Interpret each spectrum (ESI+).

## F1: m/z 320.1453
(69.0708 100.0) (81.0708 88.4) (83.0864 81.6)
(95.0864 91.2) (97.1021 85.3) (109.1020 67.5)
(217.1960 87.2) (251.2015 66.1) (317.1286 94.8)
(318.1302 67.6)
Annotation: Low-mass fragments fit 109.1020 C8H13+. No formula scored well. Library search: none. Observed at 1629 s.

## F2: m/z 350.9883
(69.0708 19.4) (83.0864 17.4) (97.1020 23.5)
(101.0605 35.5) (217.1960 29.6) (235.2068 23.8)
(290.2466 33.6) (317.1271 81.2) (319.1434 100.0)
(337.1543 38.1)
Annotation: Low-mass fragments fit 101.0605 C5H9O2+, 97.1020 C7H13+. No formula scored well. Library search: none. Observed at 1631 s.

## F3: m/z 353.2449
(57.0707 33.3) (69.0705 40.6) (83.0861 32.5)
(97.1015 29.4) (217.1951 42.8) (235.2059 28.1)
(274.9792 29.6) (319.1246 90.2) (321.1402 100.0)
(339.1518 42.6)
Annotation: Low-mass fragments fit 97.1015 C7H13+, 83.0861 C6H11+, 69.0705 C5H9+. No formula scored well. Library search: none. Observed at 1657 s.

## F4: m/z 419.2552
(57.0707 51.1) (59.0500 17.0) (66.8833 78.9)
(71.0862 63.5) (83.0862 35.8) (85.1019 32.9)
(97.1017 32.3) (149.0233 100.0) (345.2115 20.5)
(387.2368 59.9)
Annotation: Ion formula probably C23H40KO4+. Another ion of the same compound would help confirm this. Observed at 1661 s.

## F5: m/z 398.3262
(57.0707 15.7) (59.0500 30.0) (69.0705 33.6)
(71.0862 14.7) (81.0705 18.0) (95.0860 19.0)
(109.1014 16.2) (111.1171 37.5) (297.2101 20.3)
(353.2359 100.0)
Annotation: Ion formula C23H44NO4+; adduct and structure open. Confidence 0.97. Observed at 1664 s.
Assigned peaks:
  111.1171: C8H15+
  109.1014: C8H13+
  95.0860: C7H11+
  81.0705: C6H9+
  71.0862: C5H11+
  69.0705: C5H9+
  59.0500: C3H7O+
  57.0707: C4H9+

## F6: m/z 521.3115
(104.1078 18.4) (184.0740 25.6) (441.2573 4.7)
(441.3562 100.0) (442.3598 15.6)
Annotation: Mass differences fit SO3 to 441.3562. Low-mass fragments fit 104.1078 C5H14NO+. Commonly read as 104.1078 (choline), though other structures fit. No formula scored well. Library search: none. Observed at 1685 s.

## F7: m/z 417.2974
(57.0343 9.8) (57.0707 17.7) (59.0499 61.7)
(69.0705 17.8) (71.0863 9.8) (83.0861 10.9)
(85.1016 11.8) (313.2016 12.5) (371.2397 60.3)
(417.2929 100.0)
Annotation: Low-mass fragments fit 85.1016 C6H13+, 83.0861 C6H11+, 69.0705 C5H9+. No formula scored well. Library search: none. Observed at 1707 s.

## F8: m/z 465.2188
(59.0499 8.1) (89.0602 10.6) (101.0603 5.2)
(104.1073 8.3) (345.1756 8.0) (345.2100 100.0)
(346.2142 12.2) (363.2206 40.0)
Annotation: Low-mass fragments fit 104.1073 C5H14NO+, 101.0603 C5H9O2+, 89.0602 C4H9O2+. No formula scored well. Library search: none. Observed at 1727 s.

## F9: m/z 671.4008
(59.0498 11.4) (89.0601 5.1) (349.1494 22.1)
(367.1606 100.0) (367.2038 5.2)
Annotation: Ion formula probably C35H59O12+. Confidence 0.59. Observed at 1775 s.
Assigned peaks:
  367.1606: C15H27O10+
  349.1494: C15H25O9+
  89.0601: C4H9O2+
  59.0498: C3H7O+

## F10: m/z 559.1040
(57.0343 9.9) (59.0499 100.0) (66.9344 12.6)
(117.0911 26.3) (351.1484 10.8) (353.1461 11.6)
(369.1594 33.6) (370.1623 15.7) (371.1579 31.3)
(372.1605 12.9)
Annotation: Low-mass fragments fit 117.0911 C6H13O2+. No formula scored well. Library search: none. Observed at 1775 s.

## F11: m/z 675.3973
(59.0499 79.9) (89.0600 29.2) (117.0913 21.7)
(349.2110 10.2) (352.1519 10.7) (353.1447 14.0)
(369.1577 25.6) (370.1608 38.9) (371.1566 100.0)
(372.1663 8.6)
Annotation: Low-mass fragments fit 117.0913 C6H13O2+, 89.0600 C4H9O2+. Commonly read as 89.0600 (polyethylene glycol unit), though other structures fit. No formula scored well. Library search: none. Observed at 1777 s.

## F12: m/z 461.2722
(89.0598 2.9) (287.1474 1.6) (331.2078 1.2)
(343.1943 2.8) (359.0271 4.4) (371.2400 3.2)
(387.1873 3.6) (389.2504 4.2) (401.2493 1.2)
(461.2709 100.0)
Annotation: Low-mass fragments fit 89.0598 C4H9O2+. Commonly read as 89.0598 (polyethylene glycol unit), though other structures fit. No formula scored well. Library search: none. Observed at 1779 s.

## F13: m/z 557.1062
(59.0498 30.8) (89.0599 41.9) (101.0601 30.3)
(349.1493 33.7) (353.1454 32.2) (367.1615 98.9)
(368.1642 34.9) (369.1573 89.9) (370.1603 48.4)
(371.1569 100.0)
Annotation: Low-mass fragments fit 101.0601 C5H9O2+, 89.0599 C4H9O2+, 59.0498 C3H7O+. Commonly read as 89.0599 (polyethylene glycol unit), though other structures fit. No formula scored well. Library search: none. Observed at 1780 s.

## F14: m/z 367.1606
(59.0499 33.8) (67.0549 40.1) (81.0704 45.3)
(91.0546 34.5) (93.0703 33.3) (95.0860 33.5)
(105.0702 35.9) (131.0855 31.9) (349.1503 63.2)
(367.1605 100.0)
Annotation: Mass differences fit H2O to 349.1503. Formula candidates: C15H27O10+ (80% of fragment height); C19H28ClN2OS+ (80% of fragment height). The first would be C15H26O10 as [M+H]+. If C15H27O10+: fragments: 349.1503 C15H25O9+, 131.0855 C10H11+, 105.0702 C8H9+, 95.0860 C7H11+, 93.0703 C7H9+, 91.0546 C7H7+, 81.0704 C6H9+, 67.0549 C5H7+, 59.0499 C3H7O+. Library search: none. Observed at 1788 s.

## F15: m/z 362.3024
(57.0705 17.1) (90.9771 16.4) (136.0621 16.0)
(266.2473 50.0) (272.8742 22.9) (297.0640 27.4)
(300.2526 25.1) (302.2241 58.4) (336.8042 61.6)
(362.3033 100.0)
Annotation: Low-mass fragments fit 136.0621 C5H6N5+, 57.0705 C4H9+. Commonly read as 136.0621 (protonated adenine), though other structures fit. No formula scored well. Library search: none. Observed at 1824 s.

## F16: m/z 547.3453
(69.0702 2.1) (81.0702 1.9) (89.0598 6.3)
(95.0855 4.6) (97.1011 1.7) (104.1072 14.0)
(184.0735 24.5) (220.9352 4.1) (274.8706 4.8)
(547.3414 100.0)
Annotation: Low-mass fragments fit 104.1072 C5H14NO+, 97.1011 C7H13+, 95.0855 C7H11+, 89.0598 C4H9O2+, 81.0702 C6H9+, 69.0702 C5H9+. Commonly read as 104.1072 (choline), 89.0598 (polyethylene glycol unit), though other structures fit. No formula scored well. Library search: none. Observed at 1842 s.

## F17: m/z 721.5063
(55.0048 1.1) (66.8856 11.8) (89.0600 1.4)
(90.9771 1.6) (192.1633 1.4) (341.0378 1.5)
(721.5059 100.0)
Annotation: Ion formula C36H74NaO12+; adduct and structure open. Another ion of the same compound would help confirm this. Observed at 1847 s.

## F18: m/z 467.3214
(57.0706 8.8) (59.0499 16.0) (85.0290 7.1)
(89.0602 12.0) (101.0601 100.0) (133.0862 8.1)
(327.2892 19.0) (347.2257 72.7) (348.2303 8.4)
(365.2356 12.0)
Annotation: Ion formula probably C23H47O9+. Confidence 0.51. Observed at 1862 s.
Assigned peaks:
  133.0862: C6H13O3+
  101.0601: C5H9O2+
  89.0602: C4H9O2+
  85.0290: C4H5O2+
  59.0499: C3H7O+
  57.0706: C4H9+

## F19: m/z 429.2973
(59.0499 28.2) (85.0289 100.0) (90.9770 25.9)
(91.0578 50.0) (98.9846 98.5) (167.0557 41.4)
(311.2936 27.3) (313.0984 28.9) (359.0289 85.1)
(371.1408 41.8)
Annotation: Low-mass fragments fit 85.0289 C4H5O2+. No formula scored well. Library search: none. Observed at 1868 s.

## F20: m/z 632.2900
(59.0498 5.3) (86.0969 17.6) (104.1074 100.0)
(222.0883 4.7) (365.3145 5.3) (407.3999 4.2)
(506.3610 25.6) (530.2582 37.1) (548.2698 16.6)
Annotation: Low-mass fragments fit 104.1074 C5H14NO+, 86.0969 C5H12N+, 59.0498 C3H7O+. Commonly read as 104.1074 (choline), 86.0969 (leucine or isoleucine immonium), though other structures fit. No formula scored well. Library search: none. Observed at 1873 s.

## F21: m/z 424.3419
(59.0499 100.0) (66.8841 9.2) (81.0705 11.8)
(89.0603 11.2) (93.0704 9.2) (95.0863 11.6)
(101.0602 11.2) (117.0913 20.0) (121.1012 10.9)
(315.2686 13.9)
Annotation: Ion formula probably C25H46NO4+. Confidence 0.87. Observed at 1880 s.
Chance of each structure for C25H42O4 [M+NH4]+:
  Methyl Deoxycholate, COC(=O)CCC(C)C1CCC2C3CCC4CC(O)CCC4(C)C3CC(O)C12C: 10%
  other: 90%
Assigned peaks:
  315.2686: C22H35O+
  121.1012: C9H13+
  117.0913: C6H13O2+
  101.0602: C5H9O2+
  95.0863: C7H11+
  93.0704: C7H9+
  81.0705: C6H9+
  59.0499: C3H7O+

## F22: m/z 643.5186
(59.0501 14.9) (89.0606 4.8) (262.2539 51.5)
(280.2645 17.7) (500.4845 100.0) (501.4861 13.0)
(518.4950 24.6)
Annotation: Tentatively CCCCCCCCCC=CCCC=CC(O)C(COP(=O)(O)CCN)NC(=O)CCCCCCCCCCCCCCC or a related isomer (C36H71N2O5P, [M+H]+). Likely class: Sphingolipids. Confidence 0.52. Observed at 1886 s.
Chance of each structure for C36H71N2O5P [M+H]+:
  CCCCCCCCCC=CCCC=CC(O)C(COP(=O)(O)CCN)NC(=O)CCCCCCCCCCCCCCC: 38%
  other: 62%
Assigned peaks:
  518.4950: C34H64NO2+
  500.4845: C34H62NO+
  280.2645: C18H34NO+
  262.2539: C18H32N+
  59.0501: C3H7O+

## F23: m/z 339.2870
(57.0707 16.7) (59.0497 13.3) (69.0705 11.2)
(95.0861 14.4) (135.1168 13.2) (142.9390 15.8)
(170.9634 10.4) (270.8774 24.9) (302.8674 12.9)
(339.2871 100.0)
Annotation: Low-mass fragments fit 135.1168 C10H15+, 95.0861 C7H11+, 69.0705 C5H9+, 59.0497 C3H7O+. No formula scored well. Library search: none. Observed at 1893 s.

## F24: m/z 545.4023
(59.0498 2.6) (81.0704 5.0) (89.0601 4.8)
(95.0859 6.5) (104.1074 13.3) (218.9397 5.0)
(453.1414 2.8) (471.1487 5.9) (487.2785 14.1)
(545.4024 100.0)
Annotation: Low-mass fragments fit 104.1074 C5H14NO+, 95.0859 C7H11+, 89.0601 C4H9O2+, 81.0704 C6H9+, 59.0498 C3H7O+. Commonly read as 104.1074 (choline), 89.0601 (polyethylene glycol unit), though other structures fit. No formula scored well. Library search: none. Observed at 1900 s.

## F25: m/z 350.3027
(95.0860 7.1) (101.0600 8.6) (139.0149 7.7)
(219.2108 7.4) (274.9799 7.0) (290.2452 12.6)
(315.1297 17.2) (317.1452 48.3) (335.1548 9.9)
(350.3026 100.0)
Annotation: Low-mass fragments fit 101.0600 C5H9O2+, 95.0860 C7H11+. No formula scored well. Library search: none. Observed at 1936 s.

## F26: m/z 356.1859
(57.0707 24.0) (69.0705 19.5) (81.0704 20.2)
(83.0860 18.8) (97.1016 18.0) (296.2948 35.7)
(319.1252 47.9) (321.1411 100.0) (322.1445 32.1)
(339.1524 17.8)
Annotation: Ion formula probably C21H26NO4+. Observed at 1940 s.

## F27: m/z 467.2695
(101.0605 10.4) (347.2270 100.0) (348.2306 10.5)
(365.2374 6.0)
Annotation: Low-mass fragments fit 101.0605 C5H9O2+. Formula candidates: C22H45O6P2+ (73% of fragment height). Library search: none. Observed at 1961 s.

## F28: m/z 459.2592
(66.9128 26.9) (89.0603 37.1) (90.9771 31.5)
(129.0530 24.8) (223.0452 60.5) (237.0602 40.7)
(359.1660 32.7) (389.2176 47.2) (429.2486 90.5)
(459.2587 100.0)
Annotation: Low-mass fragments fit 89.0603 C4H9O2+. Commonly read as 89.0603 (polyethylene glycol unit), though other structures fit. Formula candidates: C23H39O9+ (46% of fragment height). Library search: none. Observed at 1962 s.

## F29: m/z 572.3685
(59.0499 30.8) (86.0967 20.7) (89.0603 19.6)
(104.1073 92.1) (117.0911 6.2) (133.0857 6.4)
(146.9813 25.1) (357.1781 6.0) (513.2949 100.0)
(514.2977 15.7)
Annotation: Ion formula C28H56NNaO7P+; adduct and structure open. Confidence 0.99. Observed at 1992 s.
Assigned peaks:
  146.9813: C2H5NaO4P+
  117.0911: C6H13O2+
  104.1073: C5H14NO+
  86.0967: C5H12N+
  59.0499: C3H7O+

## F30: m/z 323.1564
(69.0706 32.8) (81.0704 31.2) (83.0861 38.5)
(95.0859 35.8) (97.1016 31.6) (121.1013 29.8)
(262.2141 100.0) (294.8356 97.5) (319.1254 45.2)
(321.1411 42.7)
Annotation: Low-mass fragments fit 121.1013 C9H13+, 97.1016 C7H13+, 95.0859 C7H11+, 83.0861 C6H11+, 81.0704 C6H9+, 69.0706 C5H9+. No formula scored well. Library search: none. Observed at 1994 s.

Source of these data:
Source: Vulcanidas insolatus
Mass spectrometer: Q Exactive
Preparation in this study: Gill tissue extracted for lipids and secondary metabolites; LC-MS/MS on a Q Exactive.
Material: gill tissue
Dataset: Bathymodiolus comp
MassIVE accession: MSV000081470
